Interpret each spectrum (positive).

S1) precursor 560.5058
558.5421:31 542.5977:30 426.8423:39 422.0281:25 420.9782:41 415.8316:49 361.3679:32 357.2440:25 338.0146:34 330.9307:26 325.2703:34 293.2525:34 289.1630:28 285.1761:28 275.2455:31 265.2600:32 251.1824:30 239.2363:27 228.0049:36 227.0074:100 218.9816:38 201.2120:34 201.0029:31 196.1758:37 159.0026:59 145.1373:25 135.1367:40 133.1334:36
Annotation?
Ion formula probably C34H67NNaO3+. Another ion of the same compound would help confirm this. Retention 11.3 min.

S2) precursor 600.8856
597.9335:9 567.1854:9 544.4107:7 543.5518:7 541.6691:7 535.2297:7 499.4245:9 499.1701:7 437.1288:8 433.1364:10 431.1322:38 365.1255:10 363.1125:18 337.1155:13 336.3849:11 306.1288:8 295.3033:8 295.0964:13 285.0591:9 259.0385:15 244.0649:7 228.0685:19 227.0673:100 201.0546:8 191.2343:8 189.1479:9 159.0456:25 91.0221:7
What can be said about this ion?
Reads as inorganic or metal-containing ion. A better scan would help confirm this. Estimated probability 0.70. Retention 11.1 min.

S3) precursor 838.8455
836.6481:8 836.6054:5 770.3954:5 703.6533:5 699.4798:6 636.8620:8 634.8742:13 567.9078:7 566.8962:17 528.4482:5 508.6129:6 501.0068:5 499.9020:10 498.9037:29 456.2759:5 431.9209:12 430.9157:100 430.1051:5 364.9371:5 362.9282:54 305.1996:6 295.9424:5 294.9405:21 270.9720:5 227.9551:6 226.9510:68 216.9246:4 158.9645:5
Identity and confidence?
Reads as salt cluster ion (C12H8O20F6Na11+). A better scan would help confirm this. Estimated probability 0.88. Retention 11.0 min.

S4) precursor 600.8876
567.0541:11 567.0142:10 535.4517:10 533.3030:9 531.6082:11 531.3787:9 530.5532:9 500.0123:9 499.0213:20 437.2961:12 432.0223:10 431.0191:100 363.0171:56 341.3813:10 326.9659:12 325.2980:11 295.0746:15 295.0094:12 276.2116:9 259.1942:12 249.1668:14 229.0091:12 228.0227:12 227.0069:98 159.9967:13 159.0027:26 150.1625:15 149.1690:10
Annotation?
Reads as inorganic or metal-containing ion. A better scan would help confirm this. Estimated probability 0.55. Retention 11.8 min.

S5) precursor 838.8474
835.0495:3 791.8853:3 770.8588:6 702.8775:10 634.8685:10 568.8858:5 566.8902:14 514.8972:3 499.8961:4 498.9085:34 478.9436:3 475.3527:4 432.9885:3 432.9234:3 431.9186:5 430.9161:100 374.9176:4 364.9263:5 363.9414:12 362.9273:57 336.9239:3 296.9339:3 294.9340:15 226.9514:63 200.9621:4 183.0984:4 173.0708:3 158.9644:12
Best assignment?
Reads as salt cluster ion (C12H8O20F6Na11+). A better scan would help confirm this. Estimated probability 0.77. Retention 12.1 min.

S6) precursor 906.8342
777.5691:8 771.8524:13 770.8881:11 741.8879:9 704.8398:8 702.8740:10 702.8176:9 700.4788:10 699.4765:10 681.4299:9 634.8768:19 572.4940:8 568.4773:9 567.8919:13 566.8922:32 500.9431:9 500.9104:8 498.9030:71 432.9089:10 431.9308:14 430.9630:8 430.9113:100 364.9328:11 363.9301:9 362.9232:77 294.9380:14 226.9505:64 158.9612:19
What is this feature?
Reads as salt cluster ion (C13H13O26Na14+). Estimated probability 0.64. Retention 11.0 min.

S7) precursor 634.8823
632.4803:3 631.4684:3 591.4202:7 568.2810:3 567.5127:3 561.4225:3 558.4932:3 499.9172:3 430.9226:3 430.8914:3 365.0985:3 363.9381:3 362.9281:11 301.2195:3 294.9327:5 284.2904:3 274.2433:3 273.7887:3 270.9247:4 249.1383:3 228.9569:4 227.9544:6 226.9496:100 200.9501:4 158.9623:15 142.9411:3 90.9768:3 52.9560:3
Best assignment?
Reads as inorganic or metal-containing ion. A better scan would help confirm this. Estimated probability 0.68. Retention 10.5 min.

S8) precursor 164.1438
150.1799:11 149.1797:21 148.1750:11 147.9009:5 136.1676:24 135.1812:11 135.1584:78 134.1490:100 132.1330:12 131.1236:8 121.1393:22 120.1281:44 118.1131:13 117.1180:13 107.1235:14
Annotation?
Ion formula C11H18N+; adduct and structure open. A better scan would help confirm this. Some main peaks are unassigned, so the spectrum may be mixed. Retention 11.2 min.

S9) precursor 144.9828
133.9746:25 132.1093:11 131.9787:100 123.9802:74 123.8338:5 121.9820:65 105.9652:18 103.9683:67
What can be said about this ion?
Reads as inorganic or metal-containing ion. Estimated probability 0.80. Retention 11.4 min.

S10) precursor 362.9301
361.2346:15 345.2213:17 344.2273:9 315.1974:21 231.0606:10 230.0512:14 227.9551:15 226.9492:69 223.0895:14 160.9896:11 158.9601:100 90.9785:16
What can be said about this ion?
Reads as inorganic or metal-containing ion. Estimated probability 0.80. Retention 10.9 min.

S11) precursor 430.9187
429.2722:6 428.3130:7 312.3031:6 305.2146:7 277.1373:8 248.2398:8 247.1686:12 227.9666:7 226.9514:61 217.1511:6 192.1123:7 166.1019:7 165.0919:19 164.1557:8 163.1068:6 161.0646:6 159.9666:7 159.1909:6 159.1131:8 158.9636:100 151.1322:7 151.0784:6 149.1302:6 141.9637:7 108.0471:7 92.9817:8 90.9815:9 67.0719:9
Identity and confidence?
Reads as inorganic or metal-containing ion. A better scan would help confirm this. Estimated probability 0.68. Retention 10.9 min.

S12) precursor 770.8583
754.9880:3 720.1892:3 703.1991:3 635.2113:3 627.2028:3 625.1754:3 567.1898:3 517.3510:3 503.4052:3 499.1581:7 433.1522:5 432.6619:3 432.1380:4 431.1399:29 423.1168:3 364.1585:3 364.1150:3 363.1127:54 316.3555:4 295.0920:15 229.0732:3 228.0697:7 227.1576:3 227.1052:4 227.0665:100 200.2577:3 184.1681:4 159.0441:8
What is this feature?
Reads as salt cluster ion (C11H7O18F6Na10+). A better scan would help confirm this. Estimated probability 0.81. Retention 11.1 min.

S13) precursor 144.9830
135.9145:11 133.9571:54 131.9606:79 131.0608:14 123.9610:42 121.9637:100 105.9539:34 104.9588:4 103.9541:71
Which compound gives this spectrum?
Reads as inorganic or metal-containing ion. Estimated probability 0.80. Retention 12.0 min.

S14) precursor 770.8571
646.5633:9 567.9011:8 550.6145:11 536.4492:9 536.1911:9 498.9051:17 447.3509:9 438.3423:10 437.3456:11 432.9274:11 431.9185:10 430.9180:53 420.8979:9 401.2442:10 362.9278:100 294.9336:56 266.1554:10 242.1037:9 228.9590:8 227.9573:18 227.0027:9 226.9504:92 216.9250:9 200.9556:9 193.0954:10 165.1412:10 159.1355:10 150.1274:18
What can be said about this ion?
Reads as salt cluster ion (C11H7O18F6Na10+). A better scan would help confirm this. Estimated probability 0.88. Retention 10.6 min.

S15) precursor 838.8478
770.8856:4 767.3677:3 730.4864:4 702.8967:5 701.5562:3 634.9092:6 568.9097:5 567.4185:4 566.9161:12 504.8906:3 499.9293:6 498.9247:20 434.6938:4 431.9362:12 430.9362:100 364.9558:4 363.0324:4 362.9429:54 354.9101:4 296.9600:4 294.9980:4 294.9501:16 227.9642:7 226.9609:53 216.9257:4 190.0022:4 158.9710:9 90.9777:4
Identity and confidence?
Reads as salt cluster ion (C12H8O20F6Na11+). A better scan would help confirm this. Estimated probability 0.88. Retention 11.5 min.

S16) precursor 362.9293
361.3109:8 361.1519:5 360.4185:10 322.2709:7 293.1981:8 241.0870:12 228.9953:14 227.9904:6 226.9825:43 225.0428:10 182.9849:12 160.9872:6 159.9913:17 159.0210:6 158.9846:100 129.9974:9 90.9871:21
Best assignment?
Reads as inorganic or metal-containing ion. A better scan would help confirm this. Estimated probability 0.69. Retention 11.4 min.

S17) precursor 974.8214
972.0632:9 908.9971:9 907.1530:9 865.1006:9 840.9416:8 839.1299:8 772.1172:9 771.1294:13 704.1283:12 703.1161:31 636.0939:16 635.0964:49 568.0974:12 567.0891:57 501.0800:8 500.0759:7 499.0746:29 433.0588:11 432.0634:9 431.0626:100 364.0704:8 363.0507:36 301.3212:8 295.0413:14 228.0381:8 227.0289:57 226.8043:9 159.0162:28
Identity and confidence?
Reads as salt cluster ion (C14H14O28Na15+). A better scan would help confirm this. Estimated probability 0.67. Retention 11.9 min.

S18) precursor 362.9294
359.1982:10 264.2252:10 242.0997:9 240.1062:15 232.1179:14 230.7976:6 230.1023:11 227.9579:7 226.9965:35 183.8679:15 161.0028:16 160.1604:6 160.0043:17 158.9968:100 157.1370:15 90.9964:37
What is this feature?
Reads as inorganic or metal-containing ion. A better scan would help confirm this. Estimated probability 0.67. Retention 12.0 min.

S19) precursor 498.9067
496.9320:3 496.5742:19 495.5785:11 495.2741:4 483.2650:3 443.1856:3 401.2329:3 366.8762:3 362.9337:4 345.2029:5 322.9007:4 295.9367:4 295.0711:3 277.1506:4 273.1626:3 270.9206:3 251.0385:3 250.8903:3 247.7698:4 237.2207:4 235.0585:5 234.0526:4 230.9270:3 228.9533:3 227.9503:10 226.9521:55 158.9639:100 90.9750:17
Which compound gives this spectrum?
Reads as inorganic or metal-containing ion. Estimated probability 0.80. Retention 11.0 min.

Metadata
Source given for the study: Scleractinia
MS platform: maXis
Preparation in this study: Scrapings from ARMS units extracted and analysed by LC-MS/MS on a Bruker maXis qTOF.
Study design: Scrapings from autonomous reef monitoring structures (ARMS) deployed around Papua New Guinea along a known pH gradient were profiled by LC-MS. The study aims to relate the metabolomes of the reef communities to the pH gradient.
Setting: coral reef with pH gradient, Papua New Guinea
Material: ARMS unit scrapings
Method: maXis qTOF LC-MS
Data set: Papua New Guinea pH gradient ARMS
Tags: marine, coral, ARMS
